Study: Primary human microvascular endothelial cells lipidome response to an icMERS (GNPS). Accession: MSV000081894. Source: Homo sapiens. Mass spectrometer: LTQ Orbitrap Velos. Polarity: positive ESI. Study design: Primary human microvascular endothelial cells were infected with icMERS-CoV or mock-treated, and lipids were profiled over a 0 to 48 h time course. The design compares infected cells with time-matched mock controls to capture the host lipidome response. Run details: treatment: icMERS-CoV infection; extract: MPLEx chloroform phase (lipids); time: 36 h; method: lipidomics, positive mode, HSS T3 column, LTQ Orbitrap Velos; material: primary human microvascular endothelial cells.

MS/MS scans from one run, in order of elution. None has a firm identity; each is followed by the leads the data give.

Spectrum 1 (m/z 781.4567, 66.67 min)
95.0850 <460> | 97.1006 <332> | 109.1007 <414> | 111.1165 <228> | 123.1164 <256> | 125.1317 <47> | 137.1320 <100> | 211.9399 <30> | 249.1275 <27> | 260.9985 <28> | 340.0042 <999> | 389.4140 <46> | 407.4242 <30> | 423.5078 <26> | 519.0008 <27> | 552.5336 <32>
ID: By mass alone: 137.1320 C10H17+, 123.1164 C9H15+, 111.1165 C8H15+, 109.1007 C8H13+, 97.1006 C7H13+, 95.0850 C7H11+. No confident formula. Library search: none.

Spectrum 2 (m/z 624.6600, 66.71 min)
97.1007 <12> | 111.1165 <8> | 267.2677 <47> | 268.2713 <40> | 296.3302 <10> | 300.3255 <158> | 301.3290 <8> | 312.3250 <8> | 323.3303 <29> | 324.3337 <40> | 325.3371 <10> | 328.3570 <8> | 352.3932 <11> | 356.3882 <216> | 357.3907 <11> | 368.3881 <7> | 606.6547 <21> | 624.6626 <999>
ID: By mass alone: 97.1007 C7H13+. No confident formula. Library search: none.

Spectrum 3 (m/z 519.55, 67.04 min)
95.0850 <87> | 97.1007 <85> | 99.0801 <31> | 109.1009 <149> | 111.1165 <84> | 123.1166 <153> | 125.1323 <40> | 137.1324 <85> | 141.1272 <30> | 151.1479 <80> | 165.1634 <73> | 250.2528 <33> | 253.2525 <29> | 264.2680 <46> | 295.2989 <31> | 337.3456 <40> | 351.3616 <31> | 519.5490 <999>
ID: By mass alone: 165.1634 C12H21+, 151.1479 C11H19+, 141.1272 C9H17O+, 137.1324 C10H17+, 125.1323 C9H17+, 123.1166 C9H15+, 111.1165 C8H15+, 109.1009 C8H13+, 99.0801 C6H11O+, 97.1007 C7H13+, 95.0850 C7H11+. No confident formula. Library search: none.

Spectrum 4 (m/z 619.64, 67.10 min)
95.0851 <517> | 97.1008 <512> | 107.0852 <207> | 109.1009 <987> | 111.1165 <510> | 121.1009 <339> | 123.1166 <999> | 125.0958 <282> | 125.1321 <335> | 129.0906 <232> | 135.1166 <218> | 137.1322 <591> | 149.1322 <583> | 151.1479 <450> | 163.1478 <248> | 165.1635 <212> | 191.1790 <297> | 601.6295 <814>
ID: By mass alone: 165.1635 C12H21+, 163.1478 C12H19+, 151.1479 C11H19+, 149.1322 C11H17+, 137.1322 C10H17+, 135.1166 C10H15+, 129.0906 C7H13O2+, 125.1321 C9H17+, 125.0958 C8H13O+, 123.1166 C9H15+, 121.1009 C9H13+, 111.1165 C8H15+, 109.1009 C8H13+, 107.0852 C8H11+, 97.1008 C7H13+, 95.0851 C7H11+. No confident formula. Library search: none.

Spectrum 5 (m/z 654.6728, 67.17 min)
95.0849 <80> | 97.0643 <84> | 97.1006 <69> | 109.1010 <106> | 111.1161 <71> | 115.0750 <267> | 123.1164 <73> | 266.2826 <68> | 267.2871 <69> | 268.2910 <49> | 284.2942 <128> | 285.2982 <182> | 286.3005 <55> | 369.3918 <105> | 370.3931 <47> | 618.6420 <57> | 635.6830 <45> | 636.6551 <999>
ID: By mass alone: 123.1164 C9H15+, 115.0750 C6H11O2+, 111.1161 C8H15+, 109.1010 C8H13+, 97.1006 C7H13+, 95.0849 C7H11+. No confident formula. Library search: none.

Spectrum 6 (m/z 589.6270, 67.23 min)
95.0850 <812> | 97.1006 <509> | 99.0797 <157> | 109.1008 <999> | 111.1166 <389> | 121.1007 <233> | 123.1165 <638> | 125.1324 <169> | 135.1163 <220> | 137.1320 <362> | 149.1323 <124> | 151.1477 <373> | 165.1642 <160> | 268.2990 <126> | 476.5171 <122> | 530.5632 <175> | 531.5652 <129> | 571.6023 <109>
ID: By mass alone: 151.1477 C11H19+, 149.1323 C11H17+, 137.1320 C10H17+, 135.1163 C10H15+, 125.1324 C9H17+, 123.1165 C9H15+, 121.1007 C9H13+, 111.1166 C8H15+, 109.1008 C8H13+, 97.1006 C7H13+, 95.0850 C7H11+. No confident formula. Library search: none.

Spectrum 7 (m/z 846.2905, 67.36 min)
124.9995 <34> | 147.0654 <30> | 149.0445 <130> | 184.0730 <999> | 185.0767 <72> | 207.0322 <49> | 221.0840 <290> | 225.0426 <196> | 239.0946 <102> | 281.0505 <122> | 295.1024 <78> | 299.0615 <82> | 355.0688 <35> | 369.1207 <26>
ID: Reads as siloxane background ion.

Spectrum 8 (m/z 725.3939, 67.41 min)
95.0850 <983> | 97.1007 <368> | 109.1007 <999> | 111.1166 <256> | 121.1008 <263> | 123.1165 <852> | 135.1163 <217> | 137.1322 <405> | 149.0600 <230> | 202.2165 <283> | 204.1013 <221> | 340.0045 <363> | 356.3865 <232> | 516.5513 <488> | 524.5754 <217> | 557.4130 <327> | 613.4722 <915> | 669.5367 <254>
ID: By mass alone: 137.1322 C10H17+, 135.1163 C10H15+, 123.1165 C9H15+, 121.1008 C9H13+, 111.1166 C8H15+, 109.1007 C8H13+, 97.1007 C7H13+, 95.0850 C7H11+. No confident formula. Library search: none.

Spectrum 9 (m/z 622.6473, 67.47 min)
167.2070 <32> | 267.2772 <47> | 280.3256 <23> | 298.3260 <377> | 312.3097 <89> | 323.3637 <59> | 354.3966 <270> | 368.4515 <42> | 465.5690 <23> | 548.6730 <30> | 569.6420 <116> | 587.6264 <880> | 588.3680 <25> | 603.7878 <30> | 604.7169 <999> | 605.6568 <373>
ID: Reads as inorganic or metal-containing ion.

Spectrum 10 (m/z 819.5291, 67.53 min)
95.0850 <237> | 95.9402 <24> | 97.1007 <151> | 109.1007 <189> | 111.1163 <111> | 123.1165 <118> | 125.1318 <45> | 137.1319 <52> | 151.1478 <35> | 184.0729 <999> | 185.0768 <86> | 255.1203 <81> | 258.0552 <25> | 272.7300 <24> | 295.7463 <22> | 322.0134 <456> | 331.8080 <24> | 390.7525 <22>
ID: By mass alone: 137.1319 C10H17+, 123.1165 C9H15+, 111.1163 C8H15+, 109.1007 C8H13+, 97.1007 C7H13+, 95.0850 C7H11+. No confident formula. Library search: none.

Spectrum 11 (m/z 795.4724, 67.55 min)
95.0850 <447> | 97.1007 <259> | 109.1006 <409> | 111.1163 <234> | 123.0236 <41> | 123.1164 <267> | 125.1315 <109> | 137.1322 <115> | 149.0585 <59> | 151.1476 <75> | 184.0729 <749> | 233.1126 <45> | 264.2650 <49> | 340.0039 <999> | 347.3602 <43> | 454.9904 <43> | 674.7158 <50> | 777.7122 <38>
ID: By mass alone: 151.1476 C11H19+, 137.1322 C10H17+, 125.1315 C9H17+, 123.1164 C9H15+, 111.1163 C8H15+, 109.1006 C8H13+, 97.1007 C7H13+, 95.0850 C7H11+. No confident formula. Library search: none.

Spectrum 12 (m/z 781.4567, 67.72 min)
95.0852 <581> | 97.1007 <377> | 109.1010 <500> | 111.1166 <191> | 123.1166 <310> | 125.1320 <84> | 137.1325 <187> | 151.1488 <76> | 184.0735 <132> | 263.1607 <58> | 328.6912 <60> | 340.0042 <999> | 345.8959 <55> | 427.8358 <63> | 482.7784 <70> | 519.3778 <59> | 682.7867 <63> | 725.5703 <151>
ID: By mass alone: 137.1325 C10H17+, 125.1320 C9H17+, 123.1166 C9H15+, 111.1166 C8H15+, 109.1010 C8H13+, 97.1007 C7H13+, 95.0852 C7H11+. No confident formula. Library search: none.

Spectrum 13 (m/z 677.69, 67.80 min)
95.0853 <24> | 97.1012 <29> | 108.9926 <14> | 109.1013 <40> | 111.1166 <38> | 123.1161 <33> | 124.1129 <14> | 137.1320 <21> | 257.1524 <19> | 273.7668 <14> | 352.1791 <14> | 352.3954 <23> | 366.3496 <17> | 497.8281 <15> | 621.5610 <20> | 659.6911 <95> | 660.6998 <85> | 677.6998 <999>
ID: By mass alone: 137.1320 C10H17+, 123.1161 C9H15+, 111.1166 C8H15+, 109.1013 C8H13+, 97.1012 C7H13+, 95.0853 C7H11+. No confident formula. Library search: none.

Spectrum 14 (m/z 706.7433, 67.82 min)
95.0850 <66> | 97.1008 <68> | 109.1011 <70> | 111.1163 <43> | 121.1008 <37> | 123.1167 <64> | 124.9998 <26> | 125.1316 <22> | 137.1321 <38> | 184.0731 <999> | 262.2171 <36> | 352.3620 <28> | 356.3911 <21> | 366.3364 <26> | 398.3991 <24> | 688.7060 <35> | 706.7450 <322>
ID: By mass alone: 123.1167 C9H15+, 109.1011 C8H13+, 97.1008 C7H13+, 95.0850 C7H11+. No confident formula. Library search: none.

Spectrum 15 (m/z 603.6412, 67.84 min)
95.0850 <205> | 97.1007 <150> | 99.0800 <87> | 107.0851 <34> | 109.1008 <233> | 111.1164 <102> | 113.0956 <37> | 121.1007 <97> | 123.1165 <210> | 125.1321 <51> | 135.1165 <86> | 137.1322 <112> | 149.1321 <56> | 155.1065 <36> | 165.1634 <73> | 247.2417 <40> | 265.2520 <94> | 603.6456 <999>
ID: By mass alone: 165.1634 C12H21+, 155.1065 C9H15O2+, 149.1321 C11H17+, 137.1322 C10H17+, 135.1165 C10H15+, 125.1321 C9H17+, 123.1165 C9H15+, 121.1007 C9H13+, 113.0956 C7H13O+, 111.1164 C8H15+, 109.1008 C8H13+, 107.0851 C8H11+, 97.1007 C7H13+, 95.0850 C7H11+. No confident formula. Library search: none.

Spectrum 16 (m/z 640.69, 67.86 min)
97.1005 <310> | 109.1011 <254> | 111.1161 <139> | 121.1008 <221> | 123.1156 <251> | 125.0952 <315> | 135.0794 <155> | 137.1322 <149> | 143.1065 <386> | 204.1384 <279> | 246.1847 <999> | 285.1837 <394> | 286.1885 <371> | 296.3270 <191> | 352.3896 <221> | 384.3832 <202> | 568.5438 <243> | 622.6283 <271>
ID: By mass alone: 143.1065 C8H15O2+, 137.1322 C10H17+, 121.1008 C9H13+, 111.1161 C8H15+, 109.1011 C8H13+, 97.1005 C7H13+. No confident formula. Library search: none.

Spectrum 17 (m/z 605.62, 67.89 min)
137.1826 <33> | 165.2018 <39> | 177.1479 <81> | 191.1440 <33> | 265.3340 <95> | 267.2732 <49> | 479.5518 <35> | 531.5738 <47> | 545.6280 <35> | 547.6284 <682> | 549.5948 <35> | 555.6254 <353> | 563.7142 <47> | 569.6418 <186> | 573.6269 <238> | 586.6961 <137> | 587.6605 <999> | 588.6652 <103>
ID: Reads as inorganic or metal-containing ion.

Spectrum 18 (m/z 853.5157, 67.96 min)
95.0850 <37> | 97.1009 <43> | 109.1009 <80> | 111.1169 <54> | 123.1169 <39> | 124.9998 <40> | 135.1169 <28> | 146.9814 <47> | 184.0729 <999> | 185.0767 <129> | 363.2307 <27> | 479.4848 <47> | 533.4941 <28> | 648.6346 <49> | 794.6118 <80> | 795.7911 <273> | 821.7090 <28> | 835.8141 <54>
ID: By mass alone: 111.1169 C8H15+, 109.1009 C8H13+. No confident formula. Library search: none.

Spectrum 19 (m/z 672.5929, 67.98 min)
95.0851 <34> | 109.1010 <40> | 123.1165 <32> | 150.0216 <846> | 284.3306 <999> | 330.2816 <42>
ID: No confident formula. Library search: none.

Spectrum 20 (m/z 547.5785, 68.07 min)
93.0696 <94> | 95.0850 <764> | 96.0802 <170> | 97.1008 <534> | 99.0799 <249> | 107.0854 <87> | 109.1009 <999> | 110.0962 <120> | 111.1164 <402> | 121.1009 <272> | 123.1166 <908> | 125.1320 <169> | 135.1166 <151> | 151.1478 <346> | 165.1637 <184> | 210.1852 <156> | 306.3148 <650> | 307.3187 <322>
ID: By mass alone: 165.1637 C12H21+, 151.1478 C11H19+, 135.1166 C10H15+, 125.1320 C9H17+, 123.1166 C9H15+, 121.1009 C9H13+, 111.1164 C8H15+, 110.0962 C7H12N+, 109.1009 C8H13+, 107.0854 C8H11+, 97.1008 C7H13+, 96.0802 C6H10N+, 95.0850 C7H11+, 93.0696 C7H9+. No confident formula. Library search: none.

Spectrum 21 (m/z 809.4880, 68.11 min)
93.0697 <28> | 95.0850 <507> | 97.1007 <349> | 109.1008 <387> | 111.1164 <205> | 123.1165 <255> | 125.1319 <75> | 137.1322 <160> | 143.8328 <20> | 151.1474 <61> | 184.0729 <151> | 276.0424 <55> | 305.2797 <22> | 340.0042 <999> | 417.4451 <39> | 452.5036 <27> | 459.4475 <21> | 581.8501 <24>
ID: By mass alone: 151.1474 C11H19+, 137.1322 C10H17+, 125.1319 C9H17+, 123.1165 C9H15+, 111.1164 C8H15+, 109.1008 C8H13+, 97.1007 C7H13+, 95.0850 C7H11+. No confident formula. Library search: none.

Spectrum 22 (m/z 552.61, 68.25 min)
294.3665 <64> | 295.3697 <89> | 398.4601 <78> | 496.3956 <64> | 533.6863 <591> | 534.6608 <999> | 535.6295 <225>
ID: Reads as inorganic or metal-containing ion.

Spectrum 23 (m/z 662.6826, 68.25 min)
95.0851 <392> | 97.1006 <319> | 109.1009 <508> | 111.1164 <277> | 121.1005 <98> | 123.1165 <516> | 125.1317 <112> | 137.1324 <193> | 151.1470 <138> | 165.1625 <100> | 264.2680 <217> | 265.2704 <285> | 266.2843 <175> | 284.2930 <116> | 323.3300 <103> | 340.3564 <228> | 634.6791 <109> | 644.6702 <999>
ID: By mass alone: 151.1470 C11H19+, 137.1324 C10H17+, 125.1317 C9H17+, 123.1165 C9H15+, 121.1005 C9H13+, 111.1164 C8H15+, 109.1009 C8H13+, 97.1006 C7H13+, 95.0851 C7H11+. No confident formula. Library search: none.

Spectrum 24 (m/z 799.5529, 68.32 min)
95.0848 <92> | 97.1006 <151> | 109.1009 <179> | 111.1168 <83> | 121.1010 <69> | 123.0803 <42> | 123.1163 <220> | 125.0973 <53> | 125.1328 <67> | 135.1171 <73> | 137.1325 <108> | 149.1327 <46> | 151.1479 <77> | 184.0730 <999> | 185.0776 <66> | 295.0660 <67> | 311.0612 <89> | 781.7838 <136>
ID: By mass alone: 151.1479 C11H19+, 137.1325 C10H17+, 135.1171 C10H15+, 125.1328 C9H17+, 123.1163 C9H15+, 121.1010 C9H13+, 111.1168 C8H15+, 109.1009 C8H13+, 97.1006 C7H13+, 95.0848 C7H11+. No confident formula. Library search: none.

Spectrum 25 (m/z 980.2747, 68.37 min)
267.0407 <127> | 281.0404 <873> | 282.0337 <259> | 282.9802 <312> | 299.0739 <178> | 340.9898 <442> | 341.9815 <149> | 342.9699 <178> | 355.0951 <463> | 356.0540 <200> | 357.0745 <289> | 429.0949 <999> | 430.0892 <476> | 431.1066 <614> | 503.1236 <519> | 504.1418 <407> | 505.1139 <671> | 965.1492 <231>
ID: Reads as siloxane background ion. This scan alone may not settle the call.
